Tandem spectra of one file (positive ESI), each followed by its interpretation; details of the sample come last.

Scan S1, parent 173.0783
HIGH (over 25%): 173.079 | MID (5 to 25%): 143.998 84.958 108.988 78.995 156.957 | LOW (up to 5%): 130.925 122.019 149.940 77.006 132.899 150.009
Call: Tentative composition C6H14NaO4+. The call may need more than this one scan. Observed at 1.9 min.

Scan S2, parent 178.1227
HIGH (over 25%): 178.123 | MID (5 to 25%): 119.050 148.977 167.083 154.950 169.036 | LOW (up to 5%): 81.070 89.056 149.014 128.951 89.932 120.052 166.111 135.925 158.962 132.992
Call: Tentative composition C11H16NO+. Observed at 1.9 min.

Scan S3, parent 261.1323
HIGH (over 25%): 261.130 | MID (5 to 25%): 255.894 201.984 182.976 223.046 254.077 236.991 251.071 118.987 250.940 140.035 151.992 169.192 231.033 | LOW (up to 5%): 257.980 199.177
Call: Tentative composition C10H22NaO6+. Another ion of the same compound would help confirm this. Observed at 1.3 min.

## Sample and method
MS platform: maXis
Study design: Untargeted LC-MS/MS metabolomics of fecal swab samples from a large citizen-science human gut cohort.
Run type: blank
Data set: AmericanGut3K dataset
